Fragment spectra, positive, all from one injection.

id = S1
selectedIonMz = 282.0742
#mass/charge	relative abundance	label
238.0846	1.00	C15H12NO2+
210.0903	0.41	C14H12NO+
210.0544	0.35	C13H8NO2+
282.0734	0.30	precursor
182.0572	0.23
239.0919	0.09
211.0956	0.06
183.0610	0.05
Call: Likely formula C16H11NO4 ([M+H]+, ion C16H12NO4+). Elutes at 0.5 min.

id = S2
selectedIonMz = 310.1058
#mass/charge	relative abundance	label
238.0848	1.00	C15H12NO2+
310.1061	0.34	precursor
282.0745	0.23	C16H12NO4+
210.0535	0.22	C13H8NO2+
239.0874	0.17
210.0895	0.15	C14H12NO+
182.0567	0.04
283.0791	0.03
211.0572	0.03
211.0959	0.02
Call: Ion formula probably C18H16NO4+. Elutes at 3.2 min.

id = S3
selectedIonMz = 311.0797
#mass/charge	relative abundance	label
156.0751	1.00	C6H10N3O2+ (piece *Nc1cc(OC)nc(OC)n1)
108.0432	0.37	C6H6NO+
156.0096	0.35
311.0798	0.17	precursor
154.0598	0.11	C6H8N3O2+ (piece *Nc1cc(OC)nc(OC)n1)
245.1018	0.10	C12H13N4O2+
92.0487	0.10	C6H6N+ (piece *c1ccc(N)cc1)
218.0212	0.08
155.0668	0.07
173.0564	0.07	C6H9N2O4+
Call: Likely Sulfadimethoxine, COc1cc(NS(=O)(=O)c2ccc(N)cc2)nc(OC)n1 (C12H14N4O4S, [M+H]+). Class: Benzene and substituted derivatives. Elutes at 4.3 min.
Structure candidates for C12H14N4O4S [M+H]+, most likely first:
0.79 Sulfadimethoxine, COc1cc(NS(=O)(=O)c2ccc(N)cc2)nc(OC)n1
0.09 sulphamoprine, COc1cc(OC)nc(NS(=O)(=O)c2ccc(N)cc2)n1
0.05 Sulfadoxine, COc1ncnc(NS(=O)(=O)c2ccc(N)cc2)c1OC
0.07 not listed

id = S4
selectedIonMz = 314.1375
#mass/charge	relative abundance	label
268.0953	1.00	C16H14NO3+
269.0986	0.17
212.1054	0.11	C14H14NO+
286.1060	0.05	C16H16NO4+
184.1105	0.05	C13H14N+
Call: Likely Coumarin 314, CCOC(=O)c1cc2cc3c4c(c2oc1=O)CCCN4CCC3 (C18H19NO4, [M+H]+). Elutes at 6.1 min.
Structure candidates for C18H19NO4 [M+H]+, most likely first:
0.89 Coumarin 314, CCOC(=O)c1cc2cc3c4c(c2oc1=O)CCCN4CCC3
0.11 not listed

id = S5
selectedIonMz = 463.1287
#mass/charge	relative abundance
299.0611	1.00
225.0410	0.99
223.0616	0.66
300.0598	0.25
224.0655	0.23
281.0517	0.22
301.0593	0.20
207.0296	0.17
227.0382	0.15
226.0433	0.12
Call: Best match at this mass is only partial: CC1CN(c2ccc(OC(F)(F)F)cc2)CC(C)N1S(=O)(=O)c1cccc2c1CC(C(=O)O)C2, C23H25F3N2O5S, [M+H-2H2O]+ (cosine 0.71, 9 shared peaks). Elutes at 8.3 min.

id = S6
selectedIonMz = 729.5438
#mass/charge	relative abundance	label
603.5366	1.00	C39H71O4+
604.5381	0.40
601.5162	0.21	C39H69O4+
339.2878	0.14	C21H39O3+
265.2496	0.13
183.0407	0.11	C5H12O5P+
602.5209	0.11
184.0724	0.09
247.2386	0.08
109.1000	0.06	C8H13+
Call: Likely formula C41H77O8P ([M+H]+, ion C41H78O8P+). Class: Glycerophospholipids. Elutes at 9.0 min.
Structure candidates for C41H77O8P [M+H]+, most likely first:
0.30 CCCCCCCCC=CCCCCCCCC(=O)OCC(COP(=O)(O)OCC)OC(=O)CCCCCCCC=CCCCCCCCC
0.07 CCCCCCCCC=CCCCCCCCC(=O)OCC(COP(=O)(OC)OC)OC(=O)CCCCCCCC=CCCCCCCCC
0.05 CCCCCCCC=CCCCCCCCC(=O)OCC(COP(=O)(O)OCC)OC(=O)CCCCCCCC=CCCCCCCCCC
0.58 not listed

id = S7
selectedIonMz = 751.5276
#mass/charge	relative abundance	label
148.9956	1.00	C2H7NaO4P+
751.5261	0.70	precursor
625.5151	0.47
603.5356	0.25
469.2701	0.22
749.5108	0.21
626.5186	0.20
623.5019	0.18
184.0711	0.16
604.5368	0.14
Call: Likely formula C41H77O8P ([M+Na]+, ion C41H77NaO8P+). Class: Glycerophospholipids. Elutes at 9.3 min.
Structure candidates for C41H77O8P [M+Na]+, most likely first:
0.30 CCCCCCCCC=CCCCCCCCC(=O)OCC(COP(=O)(O)OCC)OC(=O)CCCCCCCC=CCCCCCCCC
0.07 CCCCCCCCC=CCCCCCCCC(=O)OCC(COP(=O)(OC)OC)OC(=O)CCCCCCCC=CCCCCCCCC
0.63 not listed

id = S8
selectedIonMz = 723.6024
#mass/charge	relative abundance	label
723.6028	1.00	precursor
601.5187	0.03
148.9959	0.02	C4H2N2NaO3+
603.5363	0.01
599.4993	0.01
577.5161	0.01
265.2536	0.01
625.5201	0.01
600.5092	0.01	C42H66NO+
597.4857	0.01
Call: Ion formula probably C44H80N2NaO4+. This ion alone may not settle the call. Elutes at 9.6 min.

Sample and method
Instrument: maXis
Preparation in this study: Standard ethanol extraction of food; C18 reversed-phase UHPLC, Bruker maXis Impact QTOF, positive polarity LC-MS/MS.
Material: standard mix
Run type: standard
Method: C18 UHPLC, positive mode, maXis Impact
Data set: GFOP - Food - plate26 fruit/veg mixed
Repository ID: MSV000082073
